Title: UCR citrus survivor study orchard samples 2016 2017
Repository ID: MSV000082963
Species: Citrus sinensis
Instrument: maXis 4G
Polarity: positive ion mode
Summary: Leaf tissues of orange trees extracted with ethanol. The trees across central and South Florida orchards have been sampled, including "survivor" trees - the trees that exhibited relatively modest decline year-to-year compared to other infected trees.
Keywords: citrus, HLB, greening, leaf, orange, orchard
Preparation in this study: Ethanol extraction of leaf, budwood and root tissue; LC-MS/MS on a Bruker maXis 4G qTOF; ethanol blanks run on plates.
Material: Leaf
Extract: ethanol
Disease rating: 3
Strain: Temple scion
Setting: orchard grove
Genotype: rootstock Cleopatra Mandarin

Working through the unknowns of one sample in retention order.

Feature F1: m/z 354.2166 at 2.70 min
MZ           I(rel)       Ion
134.0593     3            C8H8NO+
145.0687     2
161.1077     4
162.0902     50           C10H12NO+
163.0918     4
207.0660     2
284.0493     2
286.0685     7
307.0627     4
311.0537     2
354.2163     100          precursor
-> Likely formula C21H27N3O2 ([M+H]+, ion C21H28N3O2+). This scan alone may not settle the call.
Possible structures for C21H27N3O2 [M+H]+ (probability): 21% N-[4-[3-aminopropyl(benzoyl)amino]butyl]benzamide, NCCCN(CCCCNC(=O)c1ccccc1)C(=O)c1ccccc1; 5% N-[4-(3-benzamidopropylamino)butyl]benzamide, O=C(NCCCCNCCCNC(=O)c1ccccc1)c1ccccc1; 74% other

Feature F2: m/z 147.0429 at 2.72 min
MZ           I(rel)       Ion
91.0569      5
105.0681     6
106.9915     10
119.0475     48           C8H7O+
121.0046     3
124.0156     4
130.0054     4
132.0909     3
147.0420     100          precursor
-> Composition C9H7O2+; not identified further. This scan alone may not settle the call.

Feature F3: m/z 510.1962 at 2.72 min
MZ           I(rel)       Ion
132.0398     4
134.0584     100          C8H8NO+
135.0621     5
137.0579     8            C8H9O2+
152.0695     8            C8H10NO2+
179.0692     5            C10H11O3+
183.1099     7
245.0803     4
296.1120     28
297.1138     6
314.1259     7
492.1835     12           C24H30NO10+
510.1974     27           precursor
-> Likely formula C24H31NO11 ([M+H]+, ion C24H32NO11+).

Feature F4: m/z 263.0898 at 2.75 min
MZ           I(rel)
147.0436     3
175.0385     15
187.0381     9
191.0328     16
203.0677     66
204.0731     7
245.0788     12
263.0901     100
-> Composition C14H15O5+; not identified further. This scan alone may not settle the call.

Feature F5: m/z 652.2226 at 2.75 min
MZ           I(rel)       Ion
105.0326     14           C7H5O+
163.0734     5            C10H11O2+
207.0654     8
224.1050     100          C15H14NO+
225.1102     11
242.1156     48           C15H16NO2+
243.1176     12
490.1653     14           C21H30O13+•
-> Ion formula probably C30H38NO15+.

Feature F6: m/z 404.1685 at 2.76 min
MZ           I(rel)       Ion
105.0323     49           C7H5O+
175.0373     12           C10H7O3+
224.1058     100          C15H14NO+
225.1090     19
242.1149     52           C15H16NO2+
243.1154     5
245.0803     26
-> Tentatively O=C(NCC(OC1OC(CO)C(O)C(O)C1O)c1ccccc1)c1ccccc1 or a related isomer (C21H25NO7, [M+H]+).
Possible structures for C21H25NO7 [M+H]+ (probability): 67% O=C(NCC(OC1OC(CO)C(O)C(O)C1O)c1ccccc1)c1ccccc1; 33% other

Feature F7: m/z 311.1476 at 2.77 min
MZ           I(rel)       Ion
93.0683      9            C7H9+
97.0257      11
121.0991     6
127.0376     9            C6H7O3+
149.0953     100          C10H13O+
150.0987     10
167.1065     16
293.1364     22           C16H21O5+
309.1482     4
311.1450     22           precursor
-> Ion formula probably C16H23O6+.

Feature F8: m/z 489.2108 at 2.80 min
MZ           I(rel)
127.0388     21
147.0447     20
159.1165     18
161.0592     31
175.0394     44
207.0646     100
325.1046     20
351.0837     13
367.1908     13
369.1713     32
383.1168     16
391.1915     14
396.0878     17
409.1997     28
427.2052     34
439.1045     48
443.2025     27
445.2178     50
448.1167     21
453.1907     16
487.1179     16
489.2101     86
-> Ion formula probably C26H33O9+. This scan alone may not settle the call.

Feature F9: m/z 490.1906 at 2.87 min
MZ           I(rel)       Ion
85.0268      6
119.0483     6            C8H7O+
147.0448     7
175.0359     20
207.0636     100          C11H11O4+
208.0649     12
326.1014     4
351.1095     8
369.1167     27           C17H21O9+
409.1082     11
439.1030     15
-> Likely formula C21H28O12 ([M+NH4]+, ion C21H32NO12+). This scan alone may not settle the call.
Possible structures for C21H28O12 [M+NH4]+ (probability): 21% COc1cc(C=CC(=O)OCC2OC(OC(C)(C)C(=O)O)C(O)C(O)C2O)cc(OC)c1O; 79% other

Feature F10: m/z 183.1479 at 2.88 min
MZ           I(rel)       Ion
156.1367     100          C9H18NO+
159.9681     16
173.0264     7
183.1487     45           precursor
-> Likely formula C10H18N2O ([M+H]+, ion C10H19N2O+). This scan alone may not settle the call.

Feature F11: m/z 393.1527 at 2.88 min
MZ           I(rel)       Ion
147.0423     12           C9H7O2+
175.0378     100          C10H7O3+
176.0408     7
231.0998     89           C14H15O3+
232.1057     12
272.1255     5
375.1305     6
-> Likely formula C20H24O8 ([M+H]+, ion C20H25O8+). Likely class: Coumarins and derivatives.
Possible structures for C20H24O8 [M+H]+ (probability): 14% CC(C)=CCc1cc2ccc(=O)oc2cc1OC1OC(CO)C(O)C(O)C1O; 7% CC(C)=CCc1c(OC2(O)C(CO)OCC(O)C2O)ccc2ccc(=O)oc12; 5% CC(C)=CCc1ccc2oc(=O)c(OC3OC(CO)C(O)C(O)C3O)cc2c1; 4% CC(C)=CCc1c(OC2OC(CO)C(O)C(O)C2O)ccc2ccc(=O)oc12; 70% other

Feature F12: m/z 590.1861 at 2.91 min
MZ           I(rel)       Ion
147.0440     4
175.0370     19           C10H7O3+
207.0617     75
208.0679     10
220.1168     13           C9H18NO5+
222.0750     100          C11H12NO4+
223.0787     13
369.1200     5
384.1254     6            C17H22NO9+
590.1853     86           precursor
-> Likely formula C28H31NO13 ([M+H]+, ion C28H32NO13+).

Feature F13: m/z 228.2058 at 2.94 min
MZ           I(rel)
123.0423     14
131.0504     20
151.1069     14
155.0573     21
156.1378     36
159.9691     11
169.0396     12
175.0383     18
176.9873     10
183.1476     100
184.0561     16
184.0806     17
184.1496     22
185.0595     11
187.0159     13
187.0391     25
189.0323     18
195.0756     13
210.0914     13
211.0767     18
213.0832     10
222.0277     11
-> Neutral losses: C2H7N to 183.1476.

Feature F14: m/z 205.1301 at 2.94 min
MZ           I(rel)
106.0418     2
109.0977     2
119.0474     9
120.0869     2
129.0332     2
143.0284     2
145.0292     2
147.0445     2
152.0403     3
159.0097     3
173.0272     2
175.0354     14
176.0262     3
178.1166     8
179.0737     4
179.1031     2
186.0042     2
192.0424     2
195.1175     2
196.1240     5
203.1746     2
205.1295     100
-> Ion formula probably C10H18N2NaO+. This scan alone may not settle the call.

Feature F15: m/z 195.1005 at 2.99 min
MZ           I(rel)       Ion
105.0669     4
107.0476     13           C7H7O+
115.0547     4
131.0481     6            C9H7O+
135.0440     4            C8H7O2+
135.0789     8            C9H11O+
145.0604     3
163.0742     79           C10H11O2+
164.0789     9
167.0706     7
195.1008     100          precursor
-> Likely formula C11H14O3 ([M+H]+, ion C11H15O3+). This scan alone may not settle the call.
Possible structures for C11H14O3 [M+H]+ (probability): 26% 2,6-Dimethoxy-4-(1-propenyl)phenol, CC=Cc1cc(OC)c(O)c(OC)c1; 5% 6-methoxy-3,4-dimethyl-2,3-dihydro-1-benzofuran-5-ol, COc1cc2c(c(C)c1O)C(C)CO2; 3% COC(=O)C1=CC(=O)C2CCCCC12; 66% other

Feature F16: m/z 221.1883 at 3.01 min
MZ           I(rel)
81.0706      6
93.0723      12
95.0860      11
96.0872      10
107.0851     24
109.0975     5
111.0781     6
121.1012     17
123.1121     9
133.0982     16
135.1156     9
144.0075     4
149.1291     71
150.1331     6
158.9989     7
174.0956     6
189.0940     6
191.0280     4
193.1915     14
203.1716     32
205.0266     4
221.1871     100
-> Ion formula probably C15H25O+.

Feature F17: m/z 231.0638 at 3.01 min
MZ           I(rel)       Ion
127.0378     6            C6H7O3+
132.0520     4
143.0471     4
143.0809     7
156.0866     4
175.0365     9
182.1175     5
185.0554     5
189.0536     100          C11H9O3+
190.0592     4
211.0721     4
213.0430     5
229.0876     7
231.0639     23           precursor
-> Ion formula probably C13H11O4+.
Possible structures for C13H10O4 [M+H]+ (probability): 6% [4-[(Z)-(5-oxofuran-2-ylidene)methyl]phenyl] acetate, CC(=O)Oc1ccc(C=C2C=CC(=O)O2)cc1; 5% CC(=O)Oc1cccc2c1C(=O)C=C(C)C2=O; 89% other

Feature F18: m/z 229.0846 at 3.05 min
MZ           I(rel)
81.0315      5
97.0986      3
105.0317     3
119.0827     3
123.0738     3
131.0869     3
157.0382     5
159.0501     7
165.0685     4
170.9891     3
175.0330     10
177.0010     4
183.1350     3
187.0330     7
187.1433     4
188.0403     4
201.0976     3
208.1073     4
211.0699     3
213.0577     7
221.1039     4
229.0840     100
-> Ion formula probably C14H13O3+.

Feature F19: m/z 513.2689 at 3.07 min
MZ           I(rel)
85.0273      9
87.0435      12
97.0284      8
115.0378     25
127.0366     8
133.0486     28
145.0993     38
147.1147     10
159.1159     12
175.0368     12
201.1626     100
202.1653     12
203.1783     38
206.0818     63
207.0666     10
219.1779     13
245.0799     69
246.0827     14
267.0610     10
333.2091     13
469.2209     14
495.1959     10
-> Low-mass fragments fit 159.1159 C12H15+, 133.0486 C5H9O4+, 115.0378 C5H7O3+, 87.0435 C4H7O2+, 85.0273 C4H5O2+.

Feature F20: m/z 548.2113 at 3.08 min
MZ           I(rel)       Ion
105.0330     19           C7H5O+
207.0632     7            C11H11O4+
224.1060     100          C15H14NO+
225.1096     15
242.1165     68           C15H16NO2+
243.1186     9
545.1255     7
548.2125     8            precursor
-> Ion formula probably C27H34NO11+. This scan alone may not settle the call.
Possible structures for C27H33NO11 [M+H]+ (probability): 10% C=Cc1ccc(C=Nc2ccc(OC3OC(CO)C(OC4OC(CO)C(O)C(O)C4O)C(O)C3O)cc2)cc1; 90% other

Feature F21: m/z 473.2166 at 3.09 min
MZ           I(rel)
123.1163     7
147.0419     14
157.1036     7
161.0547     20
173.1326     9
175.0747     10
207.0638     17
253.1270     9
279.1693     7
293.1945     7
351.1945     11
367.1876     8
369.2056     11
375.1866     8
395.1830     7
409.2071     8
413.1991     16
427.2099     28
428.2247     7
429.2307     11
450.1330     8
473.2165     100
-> Neutral losses: CH2O2 to 427.2099. Low-mass fragments fit 123.1163 C9H15+.

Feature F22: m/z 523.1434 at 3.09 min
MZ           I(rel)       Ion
119.0483     4            C8H7O+
147.0416     11
175.0379     28           C10H7O3+
207.0637     100          C11H11O4+
208.0674     12
245.0831     6
254.1152     5
351.1051     8            C17H19O8+
369.1154     14           C17H21O9+
-> Composition C24H27O13+; not identified further. This scan alone may not settle the call.
